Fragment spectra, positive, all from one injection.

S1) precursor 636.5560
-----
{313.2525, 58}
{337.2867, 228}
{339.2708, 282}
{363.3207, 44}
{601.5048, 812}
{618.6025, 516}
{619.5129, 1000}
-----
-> Tentative composition C39H74NO5+. Retention 60.6 min.

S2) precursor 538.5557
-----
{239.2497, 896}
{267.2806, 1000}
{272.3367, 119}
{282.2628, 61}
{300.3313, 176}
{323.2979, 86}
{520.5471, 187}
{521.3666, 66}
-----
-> Tentative composition C35H72NO2+. This scan alone may not settle the call. Much of the strong signal is not assigned to this ion. Retention 60.6 min.

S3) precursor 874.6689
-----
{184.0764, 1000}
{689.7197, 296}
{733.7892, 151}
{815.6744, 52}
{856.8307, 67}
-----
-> Tentatively the lipid PC O-44:7 (C52H92NO7P, [M+H]+). Estimated probability 0.59. Retention 60.9 min.
Peaks:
- 184.0764 C12H10NO+

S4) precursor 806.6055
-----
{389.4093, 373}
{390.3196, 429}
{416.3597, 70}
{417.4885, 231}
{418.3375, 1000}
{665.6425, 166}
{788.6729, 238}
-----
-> Tentative composition C47H85NO7P+. Retention 60.7 min.

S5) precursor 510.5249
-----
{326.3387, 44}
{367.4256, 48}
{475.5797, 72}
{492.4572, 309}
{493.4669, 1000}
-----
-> Tentative composition C33H68NO2+. This scan alone may not settle the call. Much of the strong signal is not assigned to this ion. Retention 60.0 min.

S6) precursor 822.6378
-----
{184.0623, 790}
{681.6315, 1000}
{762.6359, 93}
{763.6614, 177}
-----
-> Tentative composition C48H89NO7P+. This scan alone may not settle the call. Estimated probability 0.75. Retention 59.8 min.
Peaks:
- 681.6315 C43H86O3P+

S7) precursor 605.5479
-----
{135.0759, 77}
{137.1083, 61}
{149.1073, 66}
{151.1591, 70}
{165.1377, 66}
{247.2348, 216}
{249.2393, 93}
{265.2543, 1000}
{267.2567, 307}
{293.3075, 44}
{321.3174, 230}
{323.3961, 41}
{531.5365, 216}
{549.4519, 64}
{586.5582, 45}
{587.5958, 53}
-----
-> Ion formula C39H73O4+; adduct and structure open. This scan alone may not settle the call. Retention 59.3 min.

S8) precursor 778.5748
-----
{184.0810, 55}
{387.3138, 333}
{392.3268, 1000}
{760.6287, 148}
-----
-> Ion formula C45H81NO7P+; adduct and structure open. This scan alone may not settle the call. Estimated probability 0.95. Retention 60.2 min.
Peaks:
- 392.3268 C21H47NO3P+
- 387.3138 C25H41NO2+•

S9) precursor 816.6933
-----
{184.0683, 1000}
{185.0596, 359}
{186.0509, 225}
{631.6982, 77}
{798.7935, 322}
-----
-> Tentative composition C46H95N3O6P+. Retention 61.1 min.

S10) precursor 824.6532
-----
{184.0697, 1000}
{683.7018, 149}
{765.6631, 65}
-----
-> Tentative composition C48H91NO7P+. Retention 59.8 min.

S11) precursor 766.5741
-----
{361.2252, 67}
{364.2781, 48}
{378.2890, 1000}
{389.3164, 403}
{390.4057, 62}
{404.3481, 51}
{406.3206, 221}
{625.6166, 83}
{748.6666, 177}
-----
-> Tentatively the lipid PC 36:3 (C44H82NO8P, [M+H-H2O]+). Estimated probability 0.59. Retention 59.3 min.
Peaks:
- 389.3164 C22H46O3P+

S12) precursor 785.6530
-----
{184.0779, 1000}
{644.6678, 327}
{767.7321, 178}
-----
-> Tentative composition C45H90N2O6P+. Much of the strong signal is not assigned to this ion. Retention 59.3 min.

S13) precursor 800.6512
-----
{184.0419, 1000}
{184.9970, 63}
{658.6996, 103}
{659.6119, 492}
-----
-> Tentative composition C46H91NO7P+. This scan alone may not settle the call. Retention 61.0 min.

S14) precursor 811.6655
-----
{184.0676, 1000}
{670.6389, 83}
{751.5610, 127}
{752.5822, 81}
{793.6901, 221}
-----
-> Tentative composition C47H92N2O6P+. Retention 59.6 min.

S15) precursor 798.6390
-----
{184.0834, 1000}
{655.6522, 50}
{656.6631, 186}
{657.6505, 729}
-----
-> Tentative composition C46H89NO7P+. This scan alone may not settle the call. Retention 59.4 min.

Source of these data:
Species: Homo sapiens
Instrument: LTQ Orbitrap Velos
Method: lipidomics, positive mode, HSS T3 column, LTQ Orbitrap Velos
Treatment: icMERS-CoV infection
Time: 24 h
Material: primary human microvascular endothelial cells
Extract: MPLEx chloroform phase (lipids)
Title: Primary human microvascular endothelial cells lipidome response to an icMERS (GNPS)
